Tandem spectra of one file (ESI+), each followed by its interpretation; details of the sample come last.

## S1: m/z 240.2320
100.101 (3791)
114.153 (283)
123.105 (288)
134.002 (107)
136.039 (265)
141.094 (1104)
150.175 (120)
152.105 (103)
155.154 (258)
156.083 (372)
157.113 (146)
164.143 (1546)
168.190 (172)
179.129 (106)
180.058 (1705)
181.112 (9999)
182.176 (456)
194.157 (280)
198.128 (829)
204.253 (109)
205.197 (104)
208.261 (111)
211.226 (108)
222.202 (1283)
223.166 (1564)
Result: Best ion formula, uncertain: C15H30NO+. A better scan would help confirm this. Much of the strong signal is not assigned to this ion. It comes off at 88.7 min.

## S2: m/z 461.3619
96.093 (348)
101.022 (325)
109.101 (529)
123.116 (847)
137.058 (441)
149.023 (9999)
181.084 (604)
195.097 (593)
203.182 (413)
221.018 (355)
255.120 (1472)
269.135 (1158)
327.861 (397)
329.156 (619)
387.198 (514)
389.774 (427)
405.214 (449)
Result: Ion C29H49O4+, likely [M+H]+ of C29H48O4; structure open. Likely class: Benzene and substituted derivatives. A better scan would help confirm this. Estimated probability 0.84. It comes off at 88.8 min.
Structure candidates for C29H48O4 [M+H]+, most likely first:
- 1-O-decyl 2-O-undecyl benzene-1,2-dicarboxylate, CCCCCCCCCCCOC(=O)c1ccccc1C(=O)OCCCCCCCCCC, p=0.18
- 2-henicosoxycarbonylbenzoic acid, CCCCCCCCCCCCCCCCCCCCCOC(=O)c1ccccc1C(=O)O, p=0.07
- 1-O-decyl 2-O-(9-methyldecyl) benzene-1,2-dicarboxylate, CCCCCCCCCCOC(=O)c1ccccc1C(=O)OCCCCCCCCC(C)C, p=0.03
- other, p=0.72
Annotated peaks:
- 149.023 = C8H5O3+
- 137.058 = C8H9O2+
- 123.116 = C9H15+
- 109.101 = C8H13+

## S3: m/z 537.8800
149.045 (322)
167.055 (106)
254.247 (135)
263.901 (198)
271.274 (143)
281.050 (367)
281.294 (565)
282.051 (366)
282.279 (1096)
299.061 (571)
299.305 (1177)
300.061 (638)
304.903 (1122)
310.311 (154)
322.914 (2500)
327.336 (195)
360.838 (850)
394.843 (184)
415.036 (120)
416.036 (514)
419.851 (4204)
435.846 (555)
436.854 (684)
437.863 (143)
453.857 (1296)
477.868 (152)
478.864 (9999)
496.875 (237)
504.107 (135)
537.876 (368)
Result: Reads as inorganic or metal-containing ion. Estimated probability 0.80. It comes off at 88.9 min.

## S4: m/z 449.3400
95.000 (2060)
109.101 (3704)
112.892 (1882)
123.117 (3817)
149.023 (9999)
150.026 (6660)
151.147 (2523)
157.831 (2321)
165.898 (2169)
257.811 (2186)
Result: Fragments with one fitting formula: 123.117 C9H15+, 109.101 C8H13+. It comes off at 89.0 min.

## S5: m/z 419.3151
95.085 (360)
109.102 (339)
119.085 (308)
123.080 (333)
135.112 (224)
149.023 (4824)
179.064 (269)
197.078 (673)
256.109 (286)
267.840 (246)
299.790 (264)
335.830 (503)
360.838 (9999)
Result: Ion C26H43O4+, likely [M+H]+ of C26H42O4; structure open. Much of the strong signal is not assigned to this ion. It comes off at 89.1 min.

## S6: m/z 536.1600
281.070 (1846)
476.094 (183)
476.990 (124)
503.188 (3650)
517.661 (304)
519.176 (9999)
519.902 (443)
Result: Reads as siloxane background ion. A better scan would help confirm this. Estimated probability 0.93. It comes off at 89.3 min.

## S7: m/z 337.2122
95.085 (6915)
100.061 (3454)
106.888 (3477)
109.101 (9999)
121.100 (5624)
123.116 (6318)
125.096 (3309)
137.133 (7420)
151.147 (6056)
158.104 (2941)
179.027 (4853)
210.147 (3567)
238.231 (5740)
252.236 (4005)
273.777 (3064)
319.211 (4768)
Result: Best ion formula, uncertain: C18H29N2O4+. Estimated probability 0.59. It comes off at 89.4 min.
Annotated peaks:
- 210.147 = C12H20NO2+
- 151.147 = C11H19+
- 137.133 = C10H17+
- 125.096 = C8H13O+
- 123.116 = C9H15+
- 121.100 = C9H13+
- 109.101 = C8H13+
- 95.085 = C7H11+

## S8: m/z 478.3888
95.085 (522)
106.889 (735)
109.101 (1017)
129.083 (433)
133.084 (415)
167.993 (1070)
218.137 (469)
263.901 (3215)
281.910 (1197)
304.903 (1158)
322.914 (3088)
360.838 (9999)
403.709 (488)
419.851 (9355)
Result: Best ion formula, uncertain: C29H52NO4+. This ion alone may not settle the call. Much of the strong signal is not assigned to this ion. It comes off at 89.5 min.

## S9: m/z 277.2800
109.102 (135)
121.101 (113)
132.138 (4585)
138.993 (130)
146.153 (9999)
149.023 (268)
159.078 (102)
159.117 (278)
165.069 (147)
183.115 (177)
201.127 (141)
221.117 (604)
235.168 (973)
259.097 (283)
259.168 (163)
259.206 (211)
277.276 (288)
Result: Unknown. It comes off at 89.5 min.

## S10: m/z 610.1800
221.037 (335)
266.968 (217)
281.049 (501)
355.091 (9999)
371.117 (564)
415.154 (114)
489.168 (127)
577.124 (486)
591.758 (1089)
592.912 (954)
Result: Reads as siloxane background ion. A better scan would help confirm this. Estimated probability 0.93. It comes off at 89.8 min.

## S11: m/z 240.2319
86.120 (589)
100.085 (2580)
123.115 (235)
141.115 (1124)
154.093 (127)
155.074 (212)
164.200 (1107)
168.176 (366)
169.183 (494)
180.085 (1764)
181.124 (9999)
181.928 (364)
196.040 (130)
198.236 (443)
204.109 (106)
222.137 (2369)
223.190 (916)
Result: Best ion formula, uncertain: C15H30NO+. A better scan would help confirm this. Much of the strong signal is not assigned to this ion. It comes off at 89.8 min.

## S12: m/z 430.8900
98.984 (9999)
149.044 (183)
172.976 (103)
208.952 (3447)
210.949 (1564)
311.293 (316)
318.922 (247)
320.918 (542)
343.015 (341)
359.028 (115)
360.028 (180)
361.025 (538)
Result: Reads as inorganic or metal-containing ion. Estimated probability 0.80. It comes off at 89.8 min.

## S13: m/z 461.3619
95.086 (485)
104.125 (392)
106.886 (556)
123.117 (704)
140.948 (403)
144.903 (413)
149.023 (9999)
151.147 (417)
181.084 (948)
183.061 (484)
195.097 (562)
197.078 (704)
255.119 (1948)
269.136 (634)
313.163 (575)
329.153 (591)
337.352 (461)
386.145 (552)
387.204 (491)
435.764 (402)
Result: Ion C29H49O4+, likely [M+H]+ of C29H48O4; structure open. Likely class: Benzene and substituted derivatives. A better scan would help confirm this. Estimated probability 0.78. It comes off at 89.9 min.
Structure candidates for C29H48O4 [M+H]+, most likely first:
- 1-O-decyl 2-O-undecyl benzene-1,2-dicarboxylate, CCCCCCCCCCCOC(=O)c1ccccc1C(=O)OCCCCCCCCCC, p=0.11
- 2-henicosoxycarbonylbenzoic acid, CCCCCCCCCCCCCCCCCCCCCOC(=O)c1ccccc1C(=O)O, p=0.10
- other, p=0.79
Annotated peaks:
- 151.147 = C11H19+
- 149.023 = C8H5O3+
- 123.117 = C9H15+
- 95.086 = C7H11+

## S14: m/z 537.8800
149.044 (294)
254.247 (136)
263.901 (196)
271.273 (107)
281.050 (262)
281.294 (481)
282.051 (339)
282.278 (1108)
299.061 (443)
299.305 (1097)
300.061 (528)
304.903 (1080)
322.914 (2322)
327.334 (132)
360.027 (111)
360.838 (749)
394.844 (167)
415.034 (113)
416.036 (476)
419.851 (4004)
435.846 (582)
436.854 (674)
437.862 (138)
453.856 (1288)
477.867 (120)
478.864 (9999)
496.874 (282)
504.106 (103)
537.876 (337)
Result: Reads as inorganic or metal-containing ion. Estimated probability 0.80. It comes off at 90.1 min.

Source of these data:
Sample origin: Homo sapiens
Mass spectrometer: LTQ Orbitrap Velos
Sample: material: primary lung fibroblasts; treatment: icMERS-CoV infection; method: lipidomics LC-MS/MS, HSST3 column, positive mode; time: 36 h
Project: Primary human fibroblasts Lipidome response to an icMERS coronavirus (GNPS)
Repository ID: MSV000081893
